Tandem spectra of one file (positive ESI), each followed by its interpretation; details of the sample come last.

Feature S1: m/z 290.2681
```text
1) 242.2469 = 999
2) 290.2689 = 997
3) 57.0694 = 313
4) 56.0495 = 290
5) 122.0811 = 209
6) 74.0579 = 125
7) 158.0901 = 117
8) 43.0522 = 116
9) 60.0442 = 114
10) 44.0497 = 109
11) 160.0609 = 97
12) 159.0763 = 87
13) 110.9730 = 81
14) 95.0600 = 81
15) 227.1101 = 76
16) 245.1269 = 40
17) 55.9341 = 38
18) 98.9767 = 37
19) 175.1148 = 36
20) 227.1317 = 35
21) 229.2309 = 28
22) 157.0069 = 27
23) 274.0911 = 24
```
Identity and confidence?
Tentative composition C16H36NO3+. A better scan would help confirm this. (p = 0.90). Eluted at 3544 s.

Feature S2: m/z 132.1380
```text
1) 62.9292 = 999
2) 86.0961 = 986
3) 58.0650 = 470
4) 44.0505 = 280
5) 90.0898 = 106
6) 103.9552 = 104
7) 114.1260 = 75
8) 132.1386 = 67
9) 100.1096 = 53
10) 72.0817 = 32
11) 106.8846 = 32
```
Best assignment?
Mass differences fit C2H6O to 86.0961. Tentative composition C7H18NO+. This spectrum alone may not be enough to confirm it. Eluted at 3550 s.

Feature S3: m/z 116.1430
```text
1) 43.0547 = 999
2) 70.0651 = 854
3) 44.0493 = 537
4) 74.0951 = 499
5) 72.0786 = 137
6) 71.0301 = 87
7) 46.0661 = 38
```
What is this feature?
Mass differences fit C3H6 to 74.0951. Tentative composition C7H18N+. This spectrum alone may not be enough to confirm it. (p = 0.80). Eluted at 3545 s.

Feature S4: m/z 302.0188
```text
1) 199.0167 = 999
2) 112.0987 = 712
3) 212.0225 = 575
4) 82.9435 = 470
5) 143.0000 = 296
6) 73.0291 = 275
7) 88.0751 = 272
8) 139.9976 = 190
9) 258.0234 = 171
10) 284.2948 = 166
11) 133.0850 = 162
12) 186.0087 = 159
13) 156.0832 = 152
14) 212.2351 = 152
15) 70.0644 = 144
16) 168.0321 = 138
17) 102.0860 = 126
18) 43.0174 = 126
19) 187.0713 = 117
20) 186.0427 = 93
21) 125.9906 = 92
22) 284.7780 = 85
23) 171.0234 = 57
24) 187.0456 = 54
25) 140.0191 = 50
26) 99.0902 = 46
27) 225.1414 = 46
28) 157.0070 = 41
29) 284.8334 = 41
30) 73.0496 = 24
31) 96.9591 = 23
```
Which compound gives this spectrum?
By mass alone: 88.0751 C4H10NO+, 73.0291 C3H5O2+, 70.0644 C4H8N+, 43.0174 C2H3O+. No confident formula. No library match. Eluted at 3576 s.

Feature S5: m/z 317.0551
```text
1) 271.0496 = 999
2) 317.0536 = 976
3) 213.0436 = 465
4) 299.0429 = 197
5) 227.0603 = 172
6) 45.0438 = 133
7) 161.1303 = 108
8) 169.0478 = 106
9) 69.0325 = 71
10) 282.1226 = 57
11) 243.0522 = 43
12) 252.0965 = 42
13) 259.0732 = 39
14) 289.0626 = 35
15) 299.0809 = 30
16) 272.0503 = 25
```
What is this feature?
Mass differences fit CH2O2 to 271.0496. Ranked ion formulas (unconfirmed): C10H13N4O6S+ (score 0.25, explains 66%). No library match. Eluted at 3521 s.

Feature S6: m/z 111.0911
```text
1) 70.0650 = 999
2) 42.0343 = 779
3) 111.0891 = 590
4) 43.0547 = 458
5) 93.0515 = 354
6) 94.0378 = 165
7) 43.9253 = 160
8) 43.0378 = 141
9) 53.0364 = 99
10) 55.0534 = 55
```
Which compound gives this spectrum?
Ranked ion formulas (unconfirmed): C6H11N2+ (score 0.77, explains 57%). If right, neutral C6H10N2, [M+H]+. Assuming C6H11N2+: peaks explained: 70.0650 C4H8N+, 43.0547 C3H7+, 42.0343 C2H4N+. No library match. Eluted at 3556 s.

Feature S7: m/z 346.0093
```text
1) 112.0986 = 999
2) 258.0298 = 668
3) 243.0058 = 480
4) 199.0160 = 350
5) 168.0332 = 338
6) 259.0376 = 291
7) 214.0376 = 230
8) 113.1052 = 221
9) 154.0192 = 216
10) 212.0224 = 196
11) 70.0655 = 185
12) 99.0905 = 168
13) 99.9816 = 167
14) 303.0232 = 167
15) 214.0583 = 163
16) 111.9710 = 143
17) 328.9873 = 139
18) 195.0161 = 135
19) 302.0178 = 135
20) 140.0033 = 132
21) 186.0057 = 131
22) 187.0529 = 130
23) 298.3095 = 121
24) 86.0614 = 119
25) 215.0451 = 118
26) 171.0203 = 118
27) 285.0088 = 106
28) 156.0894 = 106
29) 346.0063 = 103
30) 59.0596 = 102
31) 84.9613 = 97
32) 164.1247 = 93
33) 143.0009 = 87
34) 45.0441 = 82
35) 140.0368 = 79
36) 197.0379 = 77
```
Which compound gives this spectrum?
By mass alone: 99.0905 C5H11N2+, 70.0655 C4H8N+, 59.0596 C2H7N2+. Possible markers: 70.0655 (proline immonium). No confident formula. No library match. Eluted at 3574 s.

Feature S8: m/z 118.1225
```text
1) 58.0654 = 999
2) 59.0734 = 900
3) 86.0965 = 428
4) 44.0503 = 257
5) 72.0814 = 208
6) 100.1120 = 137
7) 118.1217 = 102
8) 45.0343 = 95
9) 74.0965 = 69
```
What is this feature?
Mass differences fit H2O to 100.1120, CH4O to 86.0965, C2H6O to 72.0814. Peaks explained: 86.0965 C5H12N+, 58.0654 C3H8N+. [M+H]+ of C6H15NO, probably N,N-Diethylethanolamine, CCN(CC)CCO. Likely class: Organonitrogen compounds. (p = 0.79). Eluted at 3530 s.
Ranked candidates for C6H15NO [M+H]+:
  N,N-Diethylethanolamine, CCN(CC)CCO (79%)
  something else (21%)

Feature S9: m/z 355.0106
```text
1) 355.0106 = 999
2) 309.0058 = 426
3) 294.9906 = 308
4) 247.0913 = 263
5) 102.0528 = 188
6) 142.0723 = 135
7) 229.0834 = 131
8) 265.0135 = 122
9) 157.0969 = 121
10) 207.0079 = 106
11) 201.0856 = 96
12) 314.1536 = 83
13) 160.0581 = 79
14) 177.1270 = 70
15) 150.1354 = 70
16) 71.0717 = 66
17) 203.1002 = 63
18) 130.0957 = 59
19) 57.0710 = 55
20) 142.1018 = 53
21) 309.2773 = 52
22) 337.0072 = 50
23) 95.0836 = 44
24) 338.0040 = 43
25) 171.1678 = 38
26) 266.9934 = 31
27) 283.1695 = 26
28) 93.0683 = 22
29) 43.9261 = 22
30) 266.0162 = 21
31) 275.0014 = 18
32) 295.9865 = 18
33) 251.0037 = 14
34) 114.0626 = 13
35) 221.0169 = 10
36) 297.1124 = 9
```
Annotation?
Mass differences fit CH2O2 to 309.0058, C2H4O2 to 294.9906. No confident formula. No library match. Eluted at 3552 s.

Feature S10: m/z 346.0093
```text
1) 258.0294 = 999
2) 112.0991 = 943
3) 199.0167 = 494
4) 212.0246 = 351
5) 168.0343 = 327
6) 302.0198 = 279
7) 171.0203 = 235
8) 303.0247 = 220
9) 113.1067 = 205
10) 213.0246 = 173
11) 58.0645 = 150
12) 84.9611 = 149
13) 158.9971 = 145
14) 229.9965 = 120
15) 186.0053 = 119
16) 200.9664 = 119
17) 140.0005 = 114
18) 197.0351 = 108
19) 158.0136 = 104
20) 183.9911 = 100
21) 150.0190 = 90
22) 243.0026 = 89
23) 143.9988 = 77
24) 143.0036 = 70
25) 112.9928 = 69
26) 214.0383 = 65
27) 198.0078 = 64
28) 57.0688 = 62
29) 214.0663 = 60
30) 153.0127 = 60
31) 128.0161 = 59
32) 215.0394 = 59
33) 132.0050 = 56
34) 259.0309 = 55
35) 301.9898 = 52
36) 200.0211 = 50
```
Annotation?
Mass differences fit CO2 to 302.0198. By mass alone: 113.1067 C6H13N2+, 58.0645 C3H8N+, 57.0688 C4H9+. No confident formula. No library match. Eluted at 3523 s.

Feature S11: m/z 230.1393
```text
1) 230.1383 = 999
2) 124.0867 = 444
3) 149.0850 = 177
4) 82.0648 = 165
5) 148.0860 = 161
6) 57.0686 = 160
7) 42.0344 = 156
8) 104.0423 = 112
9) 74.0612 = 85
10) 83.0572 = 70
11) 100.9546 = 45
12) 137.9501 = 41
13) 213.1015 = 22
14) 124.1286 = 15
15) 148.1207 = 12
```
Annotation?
Tentative composition C12H16N5+. A better scan would help confirm this. (p = 0.77). Eluted at 3522 s.

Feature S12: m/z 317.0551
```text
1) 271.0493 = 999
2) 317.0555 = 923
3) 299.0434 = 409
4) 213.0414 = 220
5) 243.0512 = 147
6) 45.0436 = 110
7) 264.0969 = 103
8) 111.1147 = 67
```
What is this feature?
Mass differences fit H2O to 299.0434, CH2O2 to 271.0493. Ranked ion formulas (unconfirmed): C10H13N4O6S+ (score 0.28, explains 83%). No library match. Eluted at 3570 s.

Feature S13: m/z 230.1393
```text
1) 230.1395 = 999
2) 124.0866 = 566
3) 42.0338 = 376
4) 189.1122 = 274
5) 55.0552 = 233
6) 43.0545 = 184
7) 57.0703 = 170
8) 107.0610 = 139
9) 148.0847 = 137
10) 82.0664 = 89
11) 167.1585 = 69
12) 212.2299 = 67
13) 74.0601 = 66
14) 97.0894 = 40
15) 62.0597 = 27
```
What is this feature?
Fragment formulas: 189.1122 C10H13N4+, 124.0866 C6H10N3+, 43.0545 C3H7+, 42.0338 C2H4N+. Tentative composition C12H16N5+. (p = 0.67). Eluted at 3557 s.

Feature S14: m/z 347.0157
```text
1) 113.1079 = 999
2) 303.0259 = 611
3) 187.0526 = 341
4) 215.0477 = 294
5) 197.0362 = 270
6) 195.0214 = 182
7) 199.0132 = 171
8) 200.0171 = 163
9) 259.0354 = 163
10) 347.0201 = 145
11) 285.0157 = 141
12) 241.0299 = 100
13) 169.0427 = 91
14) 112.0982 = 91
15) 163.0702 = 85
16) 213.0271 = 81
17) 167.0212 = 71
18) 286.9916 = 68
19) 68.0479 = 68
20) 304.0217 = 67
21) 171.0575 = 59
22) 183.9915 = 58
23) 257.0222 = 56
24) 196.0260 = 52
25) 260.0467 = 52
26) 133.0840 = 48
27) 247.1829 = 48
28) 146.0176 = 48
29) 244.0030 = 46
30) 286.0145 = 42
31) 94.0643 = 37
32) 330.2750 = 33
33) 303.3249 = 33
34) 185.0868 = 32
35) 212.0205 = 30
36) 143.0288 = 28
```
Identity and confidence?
Mass differences fit CO2 to 303.0259. Tentative composition C12H7ClF3N4O3+. A better scan would help confirm this. (p = 0.72). Eluted at 3553 s.

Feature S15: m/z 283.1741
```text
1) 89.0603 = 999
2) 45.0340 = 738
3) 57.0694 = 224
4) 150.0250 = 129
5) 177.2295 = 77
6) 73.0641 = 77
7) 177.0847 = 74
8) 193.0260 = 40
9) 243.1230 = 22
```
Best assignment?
[M+H]+ of C12H26O7; best candidate, uncertain: Hexaethylene glycol, OCCOCCOCCOCCOCCOCCO. Likely class: Organooxygen compounds. (p = 0.67). Eluted at 3555 s.
Ranked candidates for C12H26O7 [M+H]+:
  Hexaethylene glycol, OCCOCCOCCOCCOCCOCCO (67%)
  something else (33%)

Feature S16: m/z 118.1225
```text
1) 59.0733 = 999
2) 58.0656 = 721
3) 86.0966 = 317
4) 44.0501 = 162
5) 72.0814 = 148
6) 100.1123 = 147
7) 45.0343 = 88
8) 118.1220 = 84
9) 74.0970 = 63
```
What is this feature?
Mass differences fit H2O to 100.1123, CH4O to 86.0966, C2H6O to 72.0814. Peaks explained: 100.1123 C6H14N+, 86.0966 C5H12N+, 72.0814 C4H10N+, 58.0656 C3H8N+, 45.0343 C2H5O+, 44.0501 C2H6N+. [M+H]+ of C6H15NO, probably N,N-Diethylethanolamine, CCN(CC)CCO. Likely class: Organonitrogen compounds. (p = 0.79). Eluted at 3563 s.
Ranked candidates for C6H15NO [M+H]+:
  N,N-Diethylethanolamine, CCN(CC)CCO (79%)
  something else (21%)

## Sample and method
Species: Homo sapiens
Instrument: 6545 Q-TOF LC/MS
Study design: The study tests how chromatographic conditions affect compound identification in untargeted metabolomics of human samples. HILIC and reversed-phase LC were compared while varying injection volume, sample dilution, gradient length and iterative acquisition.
Dose: 2 uL injection
Title: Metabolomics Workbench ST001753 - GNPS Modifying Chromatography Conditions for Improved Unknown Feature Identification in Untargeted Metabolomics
